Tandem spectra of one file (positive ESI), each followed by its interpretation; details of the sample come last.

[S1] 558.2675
70.066	60	C4H8N+
84.045	23	C4H6NO+
84.081	8	C5H10N+
86.097	10	C5H12N+
94.077	5
110.071	100	C5H8N3+
129.102	11	C6H13N2O+
136.076	7	C8H10NO+
178.173	5
220.760	7
273.136	13	C14H17N4O2+
301.131	11	C15H17N4O3+
Identity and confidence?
Tentative composition C26H36N7O7+. RT 2.4 min.

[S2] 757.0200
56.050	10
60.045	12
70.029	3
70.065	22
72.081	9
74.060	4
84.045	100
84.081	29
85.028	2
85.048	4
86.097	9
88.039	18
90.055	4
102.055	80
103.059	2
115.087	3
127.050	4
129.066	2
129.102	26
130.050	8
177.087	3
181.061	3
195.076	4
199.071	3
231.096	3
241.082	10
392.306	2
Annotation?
Small ions: 130.050 C5H8NO3+, 129.102 C6H13N2O+, 102.055 C4H8NO2+, 88.039 C3H6NO2+, 86.097 C5H12N+, 84.081 C5H10N+, 84.045 C4H6NO+, 72.081 C4H10N+, 70.065 C4H8N+, 60.045 C2H6NO+, 56.050 C3H6N+. Commonly read as 84.081 (lysine or pipecolate immonium), 84.045 (glutamate or glutamine fragment), 70.065 (proline immonium), though other structures fit. RT 2.7 min.

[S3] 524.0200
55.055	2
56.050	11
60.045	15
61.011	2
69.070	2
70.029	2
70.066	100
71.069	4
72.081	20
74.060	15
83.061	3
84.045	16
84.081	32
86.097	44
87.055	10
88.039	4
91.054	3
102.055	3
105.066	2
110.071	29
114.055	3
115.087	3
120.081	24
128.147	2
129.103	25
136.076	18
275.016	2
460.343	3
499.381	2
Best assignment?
Small ions: 136.076 C8H10NO+, 129.103 C6H13N2O+, 120.081 C8H10N+, 110.071 C5H8N3+, 87.055 C3H7N2O+, 86.097 C5H12N+, 84.081 C5H10N+, 84.045 C4H6NO+, 74.060 C3H8NO+, 72.081 C4H10N+, 70.066 C4H8N+, 60.045 C2H6NO+, 56.050 C3H6N+. Commonly read as 136.076 (tyrosine immonium), 120.081 (phenylalanine immonium), 110.071 (histidine immonium), though other structures fit. RT 3.2 min.

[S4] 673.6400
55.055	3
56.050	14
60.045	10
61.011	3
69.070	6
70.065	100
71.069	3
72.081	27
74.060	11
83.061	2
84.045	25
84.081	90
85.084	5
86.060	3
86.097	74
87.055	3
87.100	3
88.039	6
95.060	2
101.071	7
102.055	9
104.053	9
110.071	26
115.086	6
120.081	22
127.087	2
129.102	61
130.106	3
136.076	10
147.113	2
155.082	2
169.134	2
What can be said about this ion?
Small ions: 136.076 C8H10NO+, 129.102 C6H13N2O+, 120.081 C8H10N+, 115.086 C5H11N2O+, 110.071 C5H8N3+, 102.055 C4H8NO2+, 101.071 C4H9N2O+, 88.039 C3H6NO2+, 86.097 C5H12N+, 84.081 C5H10N+, 84.045 C4H6NO+, 74.060 C3H8NO+, 72.081 C4H10N+, 70.065 C4H8N+, 69.070 C5H9+, 60.045 C2H6NO+, 56.050 C3H6N+. Commonly read as 120.081 (phenylalanine immonium), 110.071 (histidine immonium), 86.097 (leucine or isoleucine immonium), though other structures fit. RT 3.3 min.

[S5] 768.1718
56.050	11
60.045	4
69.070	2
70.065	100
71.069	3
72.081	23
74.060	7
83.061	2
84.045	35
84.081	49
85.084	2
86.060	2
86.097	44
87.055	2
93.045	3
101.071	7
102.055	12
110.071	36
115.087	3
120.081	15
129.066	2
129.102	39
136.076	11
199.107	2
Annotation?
Small ions: 136.076 C8H10NO+, 129.102 C6H13N2O+, 120.081 C8H10N+, 110.071 C5H8N3+, 102.055 C4H8NO2+, 101.071 C4H9N2O+, 86.097 C5H12N+, 84.081 C5H10N+, 84.045 C4H6NO+, 74.060 C3H8NO+, 72.081 C4H10N+, 70.065 C4H8N+, 56.050 C3H6N+. Commonly read as 120.081 (phenylalanine immonium), 110.071 (histidine immonium), 86.097 (leucine or isoleucine immonium), though other structures fit. RT 3.4 min.

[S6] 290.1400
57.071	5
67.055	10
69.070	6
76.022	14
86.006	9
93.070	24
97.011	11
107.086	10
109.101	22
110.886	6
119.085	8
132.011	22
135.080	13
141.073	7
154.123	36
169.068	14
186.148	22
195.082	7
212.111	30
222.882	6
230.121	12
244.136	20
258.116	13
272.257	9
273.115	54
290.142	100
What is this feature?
Precursor loses NH3 to 273.115. Small ions: 154.123 C9H16NO+, 135.080 C9H11O+, 119.085 C9H11+, 109.101 C8H13+, 107.086 C8H11+, 93.070 C7H9+, 69.070 C5H9+, 67.055 C5H7+, 57.071 C4H9+. RT 3.4 min.

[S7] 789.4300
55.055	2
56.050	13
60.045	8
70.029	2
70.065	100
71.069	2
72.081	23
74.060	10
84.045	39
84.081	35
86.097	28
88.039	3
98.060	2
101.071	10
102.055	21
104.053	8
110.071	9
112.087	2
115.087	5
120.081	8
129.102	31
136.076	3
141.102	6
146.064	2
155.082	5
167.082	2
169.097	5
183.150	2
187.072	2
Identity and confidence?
Small ions: 155.082 C7H11N2O2+, 129.102 C6H13N2O+, 120.081 C8H10N+, 110.071 C5H8N3+, 102.055 C4H8NO2+, 101.071 C4H9N2O+, 86.097 C5H12N+, 84.081 C5H10N+, 84.045 C4H6NO+, 74.060 C3H8NO+, 72.081 C4H10N+, 70.065 C4H8N+, 60.045 C2H6NO+, 56.050 C3H6N+. Commonly read as 86.097 (leucine or isoleucine immonium), 84.081 (lysine or pipecolate immonium), 84.045 (glutamate or glutamine fragment), though other structures fit. RT 3.5 min.

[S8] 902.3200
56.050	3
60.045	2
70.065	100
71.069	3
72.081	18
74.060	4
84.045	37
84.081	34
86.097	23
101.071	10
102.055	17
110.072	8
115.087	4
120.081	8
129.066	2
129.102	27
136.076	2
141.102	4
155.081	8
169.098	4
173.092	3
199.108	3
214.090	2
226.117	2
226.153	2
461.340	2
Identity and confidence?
Small ions: 155.081 C7H11N2O2+, 129.102 C6H13N2O+, 120.081 C8H10N+, 110.072 C5H8N3+, 102.055 C4H8NO2+, 101.071 C4H9N2O+, 86.097 C5H12N+, 84.081 C5H10N+, 84.045 C4H6NO+, 72.081 C4H10N+, 70.065 C4H8N+. Commonly read as 86.097 (leucine or isoleucine immonium), 84.081 (lysine or pipecolate immonium), 84.045 (glutamate or glutamine fragment), though other structures fit. RT 3.5 min.

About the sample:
Organism or sample type: Mus musculus
Instrument: Q Exactive
Preparation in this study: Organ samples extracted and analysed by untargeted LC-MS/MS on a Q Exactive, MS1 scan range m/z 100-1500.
Sex: female
Material: brain
Dataset: ABX 3D Mouse Plates 22-28
